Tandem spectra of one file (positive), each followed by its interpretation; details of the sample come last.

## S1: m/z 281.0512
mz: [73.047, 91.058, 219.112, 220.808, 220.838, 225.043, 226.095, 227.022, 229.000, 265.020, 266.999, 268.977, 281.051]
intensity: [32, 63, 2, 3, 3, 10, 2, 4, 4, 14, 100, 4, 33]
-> Reads as siloxane background ion. Retention 0.7 min.

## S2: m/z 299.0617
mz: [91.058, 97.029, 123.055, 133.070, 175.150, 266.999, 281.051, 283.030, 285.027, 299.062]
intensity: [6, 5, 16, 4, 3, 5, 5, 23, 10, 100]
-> Losses from the precursor: H2O to 281.051. Fragments with one fitting formula: 97.029 C5H5O2+. No formula scored well. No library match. Retention 0.6 min.

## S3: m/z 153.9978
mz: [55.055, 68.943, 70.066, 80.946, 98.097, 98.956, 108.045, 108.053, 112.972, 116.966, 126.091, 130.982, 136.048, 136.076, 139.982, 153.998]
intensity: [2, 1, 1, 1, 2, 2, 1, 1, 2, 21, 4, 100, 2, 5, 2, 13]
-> Reads as inorganic or metal-containing ion. Retention 0.8 min.

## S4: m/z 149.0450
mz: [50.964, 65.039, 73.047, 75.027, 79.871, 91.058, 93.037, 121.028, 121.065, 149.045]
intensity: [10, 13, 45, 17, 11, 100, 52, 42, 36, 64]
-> No formula scored well. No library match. Retention 0.7 min.

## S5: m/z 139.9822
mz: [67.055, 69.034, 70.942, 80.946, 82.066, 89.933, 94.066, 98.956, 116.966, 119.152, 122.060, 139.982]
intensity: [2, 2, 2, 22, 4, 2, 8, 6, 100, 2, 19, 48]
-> Reads as inorganic or metal-containing ion. Retention 0.8 min.

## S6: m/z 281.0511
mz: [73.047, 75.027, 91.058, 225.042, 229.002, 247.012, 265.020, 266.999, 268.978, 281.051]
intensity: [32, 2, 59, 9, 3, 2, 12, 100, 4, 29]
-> Reads as siloxane background ion. Retention 0.8 min.

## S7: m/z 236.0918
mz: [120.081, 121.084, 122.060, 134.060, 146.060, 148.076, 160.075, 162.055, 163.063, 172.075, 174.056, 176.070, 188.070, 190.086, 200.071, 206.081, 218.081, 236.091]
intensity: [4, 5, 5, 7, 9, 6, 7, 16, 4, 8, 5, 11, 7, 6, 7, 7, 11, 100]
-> Ion C12H14NO4+, likely [M+H]+ of C12H13NO4; structure open. Retention 0.6 min.
Annotated peaks: 120.081 = C8H10N+ | 122.060 = C7H8NO+ | 134.060 = C8H8NO+ | 146.060 = C9H8NO+ loss of C3H6O3 | 148.076 = C9H10NO+ loss of C3H4O3 | 160.075 = C10H10NO+ loss of C2H4O3 | 162.055 = C9H8NO2+ loss of C3H6O2 | 163.063 = C9H9NO2+• | 174.056 = C10H8NO2+ loss of C2H6O2 | 176.070 = C10H10NO2+ loss of C2H4O2 | 188.070 = C11H10NO2+ loss of CH4O2 | 200.071 = C12H10NO2+ loss of 2 H2O | 206.081 = C11H12NO3+ loss of CH2O | 236.091 = precursor

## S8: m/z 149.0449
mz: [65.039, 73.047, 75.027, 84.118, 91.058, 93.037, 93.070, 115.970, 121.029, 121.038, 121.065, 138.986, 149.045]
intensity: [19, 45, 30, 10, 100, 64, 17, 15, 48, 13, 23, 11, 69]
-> No formula scored well. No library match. Retention 0.8 min.

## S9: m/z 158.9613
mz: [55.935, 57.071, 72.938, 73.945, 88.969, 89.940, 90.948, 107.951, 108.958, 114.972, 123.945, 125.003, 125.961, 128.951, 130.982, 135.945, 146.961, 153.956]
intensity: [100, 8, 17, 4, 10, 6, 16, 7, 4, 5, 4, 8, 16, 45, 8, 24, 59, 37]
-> Reads as inorganic or metal-containing ion. Retention 0.7 min.

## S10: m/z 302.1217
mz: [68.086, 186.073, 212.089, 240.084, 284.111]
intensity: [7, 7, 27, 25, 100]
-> Ion formula probably C16H17N2O4+. The selected precursor is its M+1 isotope peak. Retention 0.7 min.

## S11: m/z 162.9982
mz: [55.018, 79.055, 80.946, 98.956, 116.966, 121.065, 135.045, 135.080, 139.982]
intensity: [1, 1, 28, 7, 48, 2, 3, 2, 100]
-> Reads as inorganic or metal-containing ion. Retention 0.7 min.

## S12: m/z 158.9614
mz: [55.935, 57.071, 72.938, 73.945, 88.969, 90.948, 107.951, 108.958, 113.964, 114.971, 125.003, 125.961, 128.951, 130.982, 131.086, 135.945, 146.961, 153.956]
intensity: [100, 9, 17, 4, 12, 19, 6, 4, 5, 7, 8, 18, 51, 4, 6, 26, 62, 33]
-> Reads as inorganic or metal-containing ion. Retention 0.8 min.

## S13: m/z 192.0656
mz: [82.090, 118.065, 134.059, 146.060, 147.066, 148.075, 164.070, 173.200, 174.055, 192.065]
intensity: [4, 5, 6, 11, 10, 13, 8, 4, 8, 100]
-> Ion C10H10NO3+, likely [M+H]+ of C10H9NO3; structure open. This scan alone may not settle the call. Retention 0.7 min.
Possible structures for C10H9NO3 [M+H]+ (probability): 1-methyl-2-oxo-3H-indole-6-carboxylic acid, CN1C(=O)Cc2ccc(C(=O)O)cc21 (0.13) | 4-hydroxy-5-methyl-1H-indole-3-carboxylic acid, Cc1ccc2[nH]cc(C(=O)O)c2c1O (0.06) | none of these (0.81)
Annotated peaks: 118.065 = C8H8N+ loss of C2H2O3 | 146.060 = C9H8NO+ loss of CH2O2 | 148.075 = C9H10NO+ loss of CO2 | 174.055 = C10H8NO2+ loss of H2O | 192.065 = precursor

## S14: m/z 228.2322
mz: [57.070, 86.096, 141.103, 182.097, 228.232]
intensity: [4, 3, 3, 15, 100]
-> Ion formula probably C14H30NO+. Retention 0.7 min.

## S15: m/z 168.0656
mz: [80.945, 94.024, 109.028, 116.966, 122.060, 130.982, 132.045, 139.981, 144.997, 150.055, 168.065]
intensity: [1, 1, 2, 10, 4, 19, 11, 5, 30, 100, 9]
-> Ion C8H10NO3+, likely [M+H]+ of C8H9NO3; structure open. Retention 0.7 min.
Annotated peaks: 132.045 = C8H6NO+ loss of 2 H2O | 150.055 = C8H8NO2+ loss of H2O | 168.065 = precursor

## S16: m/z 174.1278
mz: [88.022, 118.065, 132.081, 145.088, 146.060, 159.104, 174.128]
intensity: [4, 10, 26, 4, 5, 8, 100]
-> [M+H]+ of C12H15N, probably 2,2,4-Trimethyl-1,2-dihydroquinoline, CC1=CC(C)(C)Nc2ccccc21. Retention 0.8 min.
Possible structures for C12H15N [M+H]+ (probability): 2,2,4-Trimethyl-1,2-dihydroquinoline, CC1=CC(C)(C)Nc2ccccc21 (0.75) | none of these (0.25)
Annotated peaks: 118.065 = C8H8N+ loss of C4H8 | 132.081 = C9H10N+ loss of C3H6 | 145.088 = C10H11N+• | 174.128 = precursor

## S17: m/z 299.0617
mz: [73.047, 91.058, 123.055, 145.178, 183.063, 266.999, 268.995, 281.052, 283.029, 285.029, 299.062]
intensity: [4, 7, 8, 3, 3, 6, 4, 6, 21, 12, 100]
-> Reads as metal adduct ion. Retention 0.8 min.

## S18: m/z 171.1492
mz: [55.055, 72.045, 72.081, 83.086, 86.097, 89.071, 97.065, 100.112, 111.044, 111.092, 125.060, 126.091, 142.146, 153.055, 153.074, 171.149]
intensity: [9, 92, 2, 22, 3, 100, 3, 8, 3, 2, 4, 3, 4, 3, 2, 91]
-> Ion C9H19N2O+, likely [M+H]+ of C9H18N2O; structure open. Retention 0.9 min.
Possible structures for C9H18N2O [M+H]+ (probability): 3-Cyclohexyl-1,1-dimethylurea, CN(C)C(=O)NC1CCCCC1 (0.28) | none of these (0.72)
Annotated peaks: 55.055 = C4H7+ | 72.045 = C3H6NO+ loss of C6H13N | 83.086 = C6H11+ loss of C3H8N2O | 89.071 = C3H9N2O+ loss of C6H10 | 100.112 = C6H14N+ loss of C3H5NO | 171.149 = precursor

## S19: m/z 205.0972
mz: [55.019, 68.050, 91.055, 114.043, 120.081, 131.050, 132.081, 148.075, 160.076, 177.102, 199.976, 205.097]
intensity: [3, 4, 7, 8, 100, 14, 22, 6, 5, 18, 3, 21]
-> [M+H]+ of C11H12N2O2; a weak lead is O=C1CNC(=O)C(Cc2ccccc2)N1 or something close to it. Class: Carboxylic acids and derivatives. Retention 0.8 min.
Possible structures for C11H12N2O2 [M+H]+ (probability): O=C1CNC(=O)C(Cc2ccccc2)N1 (0.58) | none of these (0.42)
Annotated peaks: 91.055 = C7H7+ | 120.081 = C8H10N+ loss of C3H3NO2 | 131.050 = C9H7O+ loss of C2H6N2O | 132.081 = C9H10N+ loss of C2H3NO2 | 160.076 = C10H10NO+ loss of CH3NO | 177.102 = C10H13N2O+ loss of CO | 205.097 = precursor

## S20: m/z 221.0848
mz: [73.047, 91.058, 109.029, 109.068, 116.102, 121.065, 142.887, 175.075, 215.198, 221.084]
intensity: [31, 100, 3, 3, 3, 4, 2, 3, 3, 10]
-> Reads as metal adduct ion. This scan alone may not settle the call. Retention 0.8 min.

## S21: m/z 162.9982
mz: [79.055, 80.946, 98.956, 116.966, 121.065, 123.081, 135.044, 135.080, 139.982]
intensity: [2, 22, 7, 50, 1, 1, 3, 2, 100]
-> Reads as inorganic or metal-containing ion. Retention 0.8 min.

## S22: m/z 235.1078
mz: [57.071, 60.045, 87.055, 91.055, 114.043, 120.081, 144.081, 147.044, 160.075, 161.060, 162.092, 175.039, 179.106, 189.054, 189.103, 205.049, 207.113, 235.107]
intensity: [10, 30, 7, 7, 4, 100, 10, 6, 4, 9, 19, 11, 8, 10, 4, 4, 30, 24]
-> [M+H]+ of C12H14N2O3; a weak lead is CYCLO(-PHE-SER), O=C1NC(Cc2ccccc2)C(=O)NC1CO or something close to it. Class: Carboxylic acids and derivatives. Retention 0.7 min.
Possible structures (probability): CYCLO(-PHE-SER), O=C1NC(Cc2ccccc2)C(=O)NC1CO as [M+H]+ (0.60) | Ser-phe, NC(CO)C(=O)NC(Cc1ccccc1)C(=O)O as [M+H-H2O]+ (0.06) | none of these (0.34)
Annotated peaks: 57.071 = C4H9+ | 60.045 = C2H6NO+ | 87.055 = C3H7N2O+ | 91.055 = C7H7+ | 120.081 = C8H10N+ | 144.081 = C10H10N+ loss of C2H5NO3 | 147.044 = C9H7O2+ loss of C3H8N2O | 161.060 = C10H9O2+ loss of C2H6N2O | 162.092 = C10H12NO+ loss of C2H3NO2 | 175.039 = C10H7O3+ loss of C2H8N2 | 179.106 = C11H15O2+ loss of CN2O | 189.054 = C11H9O3+ loss of CH6N2 | 189.103 = C11H13N2O+ loss of CH2O2 | 207.113 = C11H15N2O2+ loss of CO | 235.107 = precursor

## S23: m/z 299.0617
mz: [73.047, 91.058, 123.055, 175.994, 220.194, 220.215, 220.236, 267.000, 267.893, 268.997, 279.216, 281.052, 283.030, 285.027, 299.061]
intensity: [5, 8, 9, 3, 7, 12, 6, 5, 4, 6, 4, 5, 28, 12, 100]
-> Reads as metal adduct ion. Retention 0.7 min.

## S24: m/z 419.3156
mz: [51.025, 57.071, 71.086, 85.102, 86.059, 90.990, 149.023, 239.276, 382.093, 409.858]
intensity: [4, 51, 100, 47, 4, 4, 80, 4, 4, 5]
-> Ion C26H43O4+, likely [M+H]+ of C26H42O4; structure open. Retention 0.7 min.
Possible structures for C26H42O4 [M+H]+ (probability): Diisononyl phthalate, CC(C)CCCCCCOC(=O)c1ccccc1C(=O)OCCCCCCC(C)C (0.30) | Bis(3,5,5-trimethylhexyl) phthalate, CC(CCOC(=O)c1ccccc1C(=O)OCCC(C)CC(C)(C)C)CC(C)(C)C (0.05) | bis(2,4-dimethylheptyl) benzene-1,2-dicarboxylate, CCCC(C)CC(C)COC(=O)c1ccccc1C(=O)OCC(C)CC(C)CCC (0.03) | none of these (0.62)
Annotated peaks: 57.071 = C4H9+ | 71.086 = C5H11+ | 85.102 = C6H13+ | 149.023 = C8H5O3+

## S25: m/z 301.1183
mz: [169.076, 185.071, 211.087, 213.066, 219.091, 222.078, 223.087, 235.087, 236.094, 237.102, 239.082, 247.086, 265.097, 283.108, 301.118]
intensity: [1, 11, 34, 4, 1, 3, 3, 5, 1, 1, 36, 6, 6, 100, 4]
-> [M+H]+ of C16H16N2O4; best candidate, uncertain: 3,4,5-trihydroxy-1-(9H-pyrido[3,4-b]indol-1-yl)pentan-1-one, O=C(CC(O)C(O)CO)c1nccc2c1[nH]c1ccccc12. Class: Harmala alkaloids. Retention 0.8 min.
Possible structures for C16H16N2O4 [M+H]+ (probability): 3,4,5-trihydroxy-1-(9H-pyrido[3,4-b]indol-1-yl)pentan-1-one, O=C(CC(O)C(O)CO)c1nccc2c1[nH]c1ccccc12 (0.64) | 3,4,5-trihydroxy-2-(9H-pyrido[3,4-b]indol-1-yl)pentanal, O=CC(c1nccc2c1[nH]c1ccccc12)C(O)C(O)CO (0.03) | none of these (0.33)
Annotated peaks: 185.071 = C11H9N2O+ | 211.087 = C13H11N2O+ loss of C3H6O3 | 213.066 = C12H9N2O2+ loss of C4H8O2 | 235.087 = C15H11N2O+ loss of CH6O3 | 239.082 = C14H11N2O2+ loss of C2H6O2 | 247.086 = C16H11N2O+ loss of 3 H2O | 265.097 = C16H13N2O2+ loss of 2 H2O | 283.108 = C16H15N2O3+ loss of H2O | 301.118 = precursor

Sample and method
Organisms in the study include: Botrytis cinerea, Bacillus subtilis
Mass spectrometer: Q Exactive HF
Study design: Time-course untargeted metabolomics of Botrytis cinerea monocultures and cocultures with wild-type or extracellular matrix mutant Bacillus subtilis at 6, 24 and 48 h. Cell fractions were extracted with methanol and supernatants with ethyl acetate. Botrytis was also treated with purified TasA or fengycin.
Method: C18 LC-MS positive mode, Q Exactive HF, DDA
Title: Botrytis-Bacillus - Interaction
